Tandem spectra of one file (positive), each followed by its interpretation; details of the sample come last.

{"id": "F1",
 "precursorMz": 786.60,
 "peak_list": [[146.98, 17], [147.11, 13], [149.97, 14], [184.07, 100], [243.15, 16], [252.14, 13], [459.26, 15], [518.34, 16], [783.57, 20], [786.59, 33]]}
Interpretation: Tentative composition C44H85NO8P+. Retention 1991 s.

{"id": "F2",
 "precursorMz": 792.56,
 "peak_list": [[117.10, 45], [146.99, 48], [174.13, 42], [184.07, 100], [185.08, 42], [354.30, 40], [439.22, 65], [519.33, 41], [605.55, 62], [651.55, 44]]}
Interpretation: Tentative composition C45H79NO8P+. Retention 1993 s.

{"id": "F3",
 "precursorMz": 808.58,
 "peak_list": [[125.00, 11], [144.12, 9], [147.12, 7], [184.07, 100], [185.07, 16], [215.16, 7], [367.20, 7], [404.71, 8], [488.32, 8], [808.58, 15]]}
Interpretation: C46H83NO8P+; most likely C46H82NO8P as [M+H]+. No structure assigned. Estimated probability 0.74. Retention 1997 s.

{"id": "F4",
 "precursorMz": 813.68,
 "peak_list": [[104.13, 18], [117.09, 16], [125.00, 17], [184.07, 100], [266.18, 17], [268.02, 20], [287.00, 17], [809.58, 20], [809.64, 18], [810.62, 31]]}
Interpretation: Tentative composition C47H94N2O6P+. Retention 2003 s.

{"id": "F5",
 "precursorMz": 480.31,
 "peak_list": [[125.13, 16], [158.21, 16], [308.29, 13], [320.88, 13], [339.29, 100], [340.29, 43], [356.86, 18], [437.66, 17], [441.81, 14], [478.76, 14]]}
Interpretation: Tentative composition C23H47NO7P+. Retention 2037 s.

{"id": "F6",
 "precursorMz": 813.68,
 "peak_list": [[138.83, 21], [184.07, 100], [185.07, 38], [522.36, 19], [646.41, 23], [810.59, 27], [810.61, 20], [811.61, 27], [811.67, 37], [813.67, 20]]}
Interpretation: Tentative composition C47H94N2O6P+. Retention 2046 s.

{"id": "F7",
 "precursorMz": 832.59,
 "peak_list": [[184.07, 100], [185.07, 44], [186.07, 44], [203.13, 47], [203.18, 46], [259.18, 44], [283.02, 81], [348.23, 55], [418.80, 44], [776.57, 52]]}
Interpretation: Tentatively the lipid PC 40:7 (C48H82NO8P, [M+H]+). Estimated probability 0.57. Retention 2061 s.

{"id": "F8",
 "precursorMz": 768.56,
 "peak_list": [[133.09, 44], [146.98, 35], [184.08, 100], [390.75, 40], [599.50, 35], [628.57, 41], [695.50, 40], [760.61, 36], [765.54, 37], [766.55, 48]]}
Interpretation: Tentative composition C43H79NO8P+. Retention 2104 s.

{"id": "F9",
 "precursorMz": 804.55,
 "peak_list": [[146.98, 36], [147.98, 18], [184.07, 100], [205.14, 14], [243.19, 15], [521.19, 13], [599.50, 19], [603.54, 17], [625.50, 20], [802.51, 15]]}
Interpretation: Tentative composition C46H79NO8P+. Estimated probability 0.57. Retention 2120 s.

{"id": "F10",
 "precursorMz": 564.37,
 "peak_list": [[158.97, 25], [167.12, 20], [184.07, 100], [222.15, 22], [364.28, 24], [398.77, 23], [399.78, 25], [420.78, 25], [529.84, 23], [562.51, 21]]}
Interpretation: Tentative composition C28H55NO8P+. Retention 2195 s.

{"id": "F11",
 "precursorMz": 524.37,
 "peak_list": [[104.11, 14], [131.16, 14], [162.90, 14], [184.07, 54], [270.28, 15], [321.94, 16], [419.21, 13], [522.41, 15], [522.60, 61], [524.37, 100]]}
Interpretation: Tentative composition C26H55NO7P+. Retention 2266 s.

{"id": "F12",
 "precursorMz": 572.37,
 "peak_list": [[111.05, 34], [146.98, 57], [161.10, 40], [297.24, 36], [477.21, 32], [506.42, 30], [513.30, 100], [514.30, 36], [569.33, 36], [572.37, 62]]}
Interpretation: Tentative composition C28H56NNaO7P+. Retention 2306 s.

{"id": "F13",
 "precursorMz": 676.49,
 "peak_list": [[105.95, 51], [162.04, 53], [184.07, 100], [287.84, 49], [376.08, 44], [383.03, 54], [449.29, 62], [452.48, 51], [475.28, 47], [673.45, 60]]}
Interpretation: Tentatively the lipid PC 28:1 (C36H70NO8P, [M+H]+). Retention 2424 s.

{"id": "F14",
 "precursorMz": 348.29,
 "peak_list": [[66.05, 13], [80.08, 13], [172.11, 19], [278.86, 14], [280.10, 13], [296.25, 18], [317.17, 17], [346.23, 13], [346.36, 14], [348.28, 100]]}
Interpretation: Tentative composition C20H39NNaO2+. This ion alone may not settle the call. Retention 2437 s.

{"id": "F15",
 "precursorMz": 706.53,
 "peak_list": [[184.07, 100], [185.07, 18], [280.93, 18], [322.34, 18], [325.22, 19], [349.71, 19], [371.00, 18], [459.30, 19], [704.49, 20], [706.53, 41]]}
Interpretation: Tentatively the lipid PC 30:0 (C38H76NO8P, [M+H]+). Retention 2449 s.

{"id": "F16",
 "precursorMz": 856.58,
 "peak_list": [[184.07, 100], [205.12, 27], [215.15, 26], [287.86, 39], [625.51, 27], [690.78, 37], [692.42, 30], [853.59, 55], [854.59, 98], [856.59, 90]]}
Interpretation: C50H83NO8P+; most likely C50H84NO9P as [M+H-H2O]+. No structure assigned. Retention 2573 s.

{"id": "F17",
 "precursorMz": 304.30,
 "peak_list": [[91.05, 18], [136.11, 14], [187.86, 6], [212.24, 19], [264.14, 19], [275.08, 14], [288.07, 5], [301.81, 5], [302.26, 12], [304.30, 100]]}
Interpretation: Tentative composition C21H38N+. A better scan would help confirm this. Retention 2768 s.

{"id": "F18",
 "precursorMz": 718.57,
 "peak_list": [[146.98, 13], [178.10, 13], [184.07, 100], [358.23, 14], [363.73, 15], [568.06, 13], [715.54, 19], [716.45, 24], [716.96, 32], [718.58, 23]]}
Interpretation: Tentatively the lipid PC O-32:1 (C40H80NO7P, [M+H]+). Retention 2786 s.

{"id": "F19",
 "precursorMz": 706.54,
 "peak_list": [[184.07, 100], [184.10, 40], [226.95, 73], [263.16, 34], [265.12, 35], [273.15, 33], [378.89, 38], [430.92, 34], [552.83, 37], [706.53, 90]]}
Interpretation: Tentative composition C38H77NO8P+. Retention 2849 s.

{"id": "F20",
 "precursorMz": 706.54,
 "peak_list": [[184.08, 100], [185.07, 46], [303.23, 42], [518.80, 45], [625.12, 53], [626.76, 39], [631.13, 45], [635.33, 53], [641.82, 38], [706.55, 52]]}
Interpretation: Tentatively the lipid PC 30:0 (C38H76NO8P, [M+H]+). Retention 2885 s.

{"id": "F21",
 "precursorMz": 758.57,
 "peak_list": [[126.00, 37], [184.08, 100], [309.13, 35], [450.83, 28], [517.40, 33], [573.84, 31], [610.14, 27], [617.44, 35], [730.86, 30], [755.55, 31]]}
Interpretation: C42H81NO8P+; most likely C42H81NO8P as [M]+. No structure assigned. Retention 2889 s.

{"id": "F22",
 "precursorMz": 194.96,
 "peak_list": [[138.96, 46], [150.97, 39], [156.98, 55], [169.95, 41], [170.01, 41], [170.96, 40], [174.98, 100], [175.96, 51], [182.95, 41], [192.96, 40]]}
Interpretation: Likely inorganic or metal-containing ion. Estimated probability 0.65. Retention 2894 s.

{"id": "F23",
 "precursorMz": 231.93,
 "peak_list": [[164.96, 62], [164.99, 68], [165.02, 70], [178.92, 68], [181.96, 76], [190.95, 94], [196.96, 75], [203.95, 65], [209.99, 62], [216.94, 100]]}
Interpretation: Likely inorganic or metal-containing ion. Estimated probability 0.65. Retention 2912 s.

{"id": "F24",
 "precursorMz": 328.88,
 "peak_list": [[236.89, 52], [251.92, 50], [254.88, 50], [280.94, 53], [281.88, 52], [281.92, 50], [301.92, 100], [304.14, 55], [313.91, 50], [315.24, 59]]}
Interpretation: Likely inorganic or metal-containing ion. Estimated probability 0.65. Retention 2921 s.

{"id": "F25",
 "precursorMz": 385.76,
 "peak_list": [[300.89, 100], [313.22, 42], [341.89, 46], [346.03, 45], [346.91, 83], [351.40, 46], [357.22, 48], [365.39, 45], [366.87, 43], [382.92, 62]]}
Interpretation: Likely inorganic or metal-containing ion. Estimated probability 0.65. Retention 2923 s.

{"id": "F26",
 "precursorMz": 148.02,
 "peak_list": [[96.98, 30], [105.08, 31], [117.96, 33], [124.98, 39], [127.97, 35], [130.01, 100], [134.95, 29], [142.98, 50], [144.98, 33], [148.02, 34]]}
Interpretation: Likely inorganic or metal-containing ion. Estimated probability 0.65. Retention 2936 s.

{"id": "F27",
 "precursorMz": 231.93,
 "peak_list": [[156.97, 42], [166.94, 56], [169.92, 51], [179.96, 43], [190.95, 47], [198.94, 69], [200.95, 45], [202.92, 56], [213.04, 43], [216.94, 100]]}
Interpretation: Likely inorganic or metal-containing ion. Estimated probability 0.65. Retention 2936 s.

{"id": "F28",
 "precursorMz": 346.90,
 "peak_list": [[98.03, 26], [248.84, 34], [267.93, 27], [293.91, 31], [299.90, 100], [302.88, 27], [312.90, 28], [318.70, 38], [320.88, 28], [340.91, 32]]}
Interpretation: Likely inorganic or metal-containing ion. Estimated probability 0.65. Retention 2942 s.

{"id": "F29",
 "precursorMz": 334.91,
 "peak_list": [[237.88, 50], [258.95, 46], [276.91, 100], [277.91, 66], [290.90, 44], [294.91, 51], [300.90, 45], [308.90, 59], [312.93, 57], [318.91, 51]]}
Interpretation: Likely inorganic or metal-containing ion. Estimated probability 0.65. Retention 2951 s.

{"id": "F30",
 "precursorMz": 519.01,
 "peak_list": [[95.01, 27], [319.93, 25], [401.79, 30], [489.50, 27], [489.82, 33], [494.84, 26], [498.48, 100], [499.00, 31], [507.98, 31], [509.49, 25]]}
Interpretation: Likely inorganic or metal-containing ion. Estimated probability 0.65. Retention 2957 s.

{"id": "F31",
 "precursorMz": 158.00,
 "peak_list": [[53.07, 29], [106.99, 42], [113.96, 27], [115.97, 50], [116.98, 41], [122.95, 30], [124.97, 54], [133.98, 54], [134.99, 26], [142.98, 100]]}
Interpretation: Likely inorganic or metal-containing ion. Estimated probability 0.65. Retention 2958 s.

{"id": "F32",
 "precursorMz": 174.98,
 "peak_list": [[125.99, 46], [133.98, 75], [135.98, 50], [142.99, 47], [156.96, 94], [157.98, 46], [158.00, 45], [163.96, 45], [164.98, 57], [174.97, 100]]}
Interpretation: Likely inorganic or metal-containing ion. Estimated probability 0.65. Retention 2969 s.

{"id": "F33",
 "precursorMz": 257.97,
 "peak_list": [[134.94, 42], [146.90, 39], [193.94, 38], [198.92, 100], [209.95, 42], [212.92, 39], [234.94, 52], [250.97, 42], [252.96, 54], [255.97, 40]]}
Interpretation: Likely inorganic or metal-containing ion. Estimated probability 0.65. Retention 2976 s.

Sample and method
Species: Mus musculus
MS platform: maXis
Material: brain
Project: Autism MIA mouse model 20140808
Keywords: proteomics
